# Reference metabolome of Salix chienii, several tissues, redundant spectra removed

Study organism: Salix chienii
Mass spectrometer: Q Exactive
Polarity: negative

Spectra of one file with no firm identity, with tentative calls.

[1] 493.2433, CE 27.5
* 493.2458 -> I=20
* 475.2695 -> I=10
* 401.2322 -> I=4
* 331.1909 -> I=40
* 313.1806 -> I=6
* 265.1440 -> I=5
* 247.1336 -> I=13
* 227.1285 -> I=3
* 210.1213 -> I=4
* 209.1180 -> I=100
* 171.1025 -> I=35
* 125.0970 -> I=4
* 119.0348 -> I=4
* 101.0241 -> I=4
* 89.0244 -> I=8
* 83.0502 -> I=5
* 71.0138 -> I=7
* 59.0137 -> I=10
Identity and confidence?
Ion formula probably C26H37O9-. Estimated probability 0.57.
Assigned peaks: 59.0137 = C2H3O2-; 71.0138 = C3H3O2-; 83.0502 = C5H7O-; 89.0244 = C3H5O3-; 171.1025 = C9H15O3-; 209.1180 = C12H17O3-; 247.1336 = C15H19O3-; 265.1440 = C15H21O4-; 313.1806 = C20H25O3-; 331.1909 = C20H27O4-; 493.2458 = C26H37O9- precursor

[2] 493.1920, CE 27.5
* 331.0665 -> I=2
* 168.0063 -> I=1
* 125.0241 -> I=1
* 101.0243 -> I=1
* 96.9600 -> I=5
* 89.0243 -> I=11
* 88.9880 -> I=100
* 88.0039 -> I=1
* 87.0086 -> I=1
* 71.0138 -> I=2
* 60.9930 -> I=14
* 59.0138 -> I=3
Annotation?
Ranked ion formulas (unconfirmed): C21H33O13- (score 0.88, explains 88%). If C21H33O13-: assigned ions: 89.0243 C3H5O3-, 88.9880 C2HO4-, 60.9930 CHO3-. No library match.

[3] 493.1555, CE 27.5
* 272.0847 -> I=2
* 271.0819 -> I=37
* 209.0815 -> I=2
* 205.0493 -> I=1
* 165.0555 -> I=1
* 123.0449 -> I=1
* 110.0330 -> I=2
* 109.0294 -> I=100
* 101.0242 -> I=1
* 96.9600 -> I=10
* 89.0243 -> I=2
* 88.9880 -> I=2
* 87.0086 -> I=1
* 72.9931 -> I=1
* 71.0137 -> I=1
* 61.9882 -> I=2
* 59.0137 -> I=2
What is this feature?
Ion formula probably C20H29O14-. Estimated probability 0.62.
Assigned peaks: 109.0294 = C6H5O2-; 271.0819 = C12H15O7-

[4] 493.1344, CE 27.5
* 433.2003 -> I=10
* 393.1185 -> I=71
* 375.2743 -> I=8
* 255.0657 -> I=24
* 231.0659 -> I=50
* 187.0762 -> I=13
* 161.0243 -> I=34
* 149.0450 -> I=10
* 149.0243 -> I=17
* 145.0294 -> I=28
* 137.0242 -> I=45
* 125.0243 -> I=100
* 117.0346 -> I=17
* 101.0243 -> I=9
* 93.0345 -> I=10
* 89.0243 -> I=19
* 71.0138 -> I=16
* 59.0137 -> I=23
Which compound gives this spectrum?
Ion formula probably C23H25O12-. Estimated probability 0.82.
Assigned peaks: 59.0137 = C2H3O2-; 71.0138 = C3H3O2-; 89.0243 = C3H5O3-; 93.0345 = C6H5O-; 101.0243 = C4H5O3-; 117.0346 = C8H5O-; 125.0243 = C6H5O3-; 137.0242 = C7H5O3-; 145.0294 = C9H5O2-; 149.0243 = C8H5O3-; 149.0450 = C5H9O5-; 161.0243 = C9H5O3-; 187.0762 = C12H11O2-; 231.0659 = C13H11O4-; 255.0657 = C15H11O4-; 393.1185 = C19H21O9-

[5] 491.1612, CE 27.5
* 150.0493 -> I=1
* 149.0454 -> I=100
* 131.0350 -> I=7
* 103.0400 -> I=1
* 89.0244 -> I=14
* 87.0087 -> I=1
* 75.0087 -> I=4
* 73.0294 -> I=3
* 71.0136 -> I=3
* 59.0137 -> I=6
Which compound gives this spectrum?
Fragments with one fitting formula: 89.0244 C3H5O3-, 59.0137 C2H3O2-. Ranked ion formulas (unconfirmed): C30H23N2O5- (score 0.26, explains 96%). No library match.

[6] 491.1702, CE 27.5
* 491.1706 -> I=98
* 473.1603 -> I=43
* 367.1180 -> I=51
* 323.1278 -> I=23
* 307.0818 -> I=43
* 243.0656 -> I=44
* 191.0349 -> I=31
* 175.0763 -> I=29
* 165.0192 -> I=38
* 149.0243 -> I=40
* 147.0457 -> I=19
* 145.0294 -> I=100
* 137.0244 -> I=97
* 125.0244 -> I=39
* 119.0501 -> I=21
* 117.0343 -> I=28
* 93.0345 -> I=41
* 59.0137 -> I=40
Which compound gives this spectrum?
Ion formula probably C28H27O8-. Estimated probability 0.67.
Assigned peaks: 59.0137 = C2H3O2-; 93.0345 = C6H5O-; 117.0343 = C8H5O-; 119.0501 = C8H7O-; 125.0244 = C6H5O3-; 137.0244 = C7H5O3-; 145.0294 = C9H5O2-; 147.0457 = C9H7O2-; 149.0243 = C8H5O3-; 165.0192 = C8H5O4-; 175.0763 = C11H11O2-; 191.0349 = C10H7O4-; 243.0656 = C14H11O4-; 307.0818 = C15H15O7-; 367.1180 = C21H19O6-; 473.1603 = C28H25O7- (loss of H2O); 491.1706 = C28H27O8- precursor

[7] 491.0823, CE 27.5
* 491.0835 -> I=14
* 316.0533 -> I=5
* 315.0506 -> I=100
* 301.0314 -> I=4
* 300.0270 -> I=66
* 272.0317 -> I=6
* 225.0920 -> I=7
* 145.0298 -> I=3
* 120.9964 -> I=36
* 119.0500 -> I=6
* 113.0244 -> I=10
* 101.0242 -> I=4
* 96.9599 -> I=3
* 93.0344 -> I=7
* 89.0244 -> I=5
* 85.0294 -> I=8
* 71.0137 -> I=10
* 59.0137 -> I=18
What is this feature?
Likely COc1cc(-c2oc3cc(O)cc(O)c3c(=O)c2OC2OC(C(=O)O)C(O)C(O)C2O)ccc1O or a close isomer (C22H20O13, [M-H]-). Likely class: Flavonoids. Estimated probability 0.87.
Chance of each structure for C22H20O13 [M-H]-: COc1cc(-c2oc3cc(O)cc(O)c3c(=O)c2OC2OC(C(=O)O)C(O)C(O)C2O)ccc1O 36%; not listed 64%
Assigned peaks: 59.0137 = C2H3O2-; 71.0137 = C3H3O2-; 85.0294 = C4H5O2-; 89.0244 = C3H5O3-; 93.0344 = C6H5O-; 101.0242 = C4H5O3-; 113.0244 = C5H5O3-; 119.0500 = C8H7O-; 225.0920 = C15H13O2-; 300.0270 = C15H8O7-•; 315.0506 = C16H11O7-; 491.0835 = C22H19O13- precursor

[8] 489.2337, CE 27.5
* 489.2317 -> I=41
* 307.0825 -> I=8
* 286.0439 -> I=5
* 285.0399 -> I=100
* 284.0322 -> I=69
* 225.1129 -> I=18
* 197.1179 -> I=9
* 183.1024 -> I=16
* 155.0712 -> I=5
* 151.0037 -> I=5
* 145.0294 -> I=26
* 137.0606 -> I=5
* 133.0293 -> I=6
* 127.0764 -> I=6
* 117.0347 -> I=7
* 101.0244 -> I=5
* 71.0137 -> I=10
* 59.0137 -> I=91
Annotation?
Ion formula probably C23H37O11-.
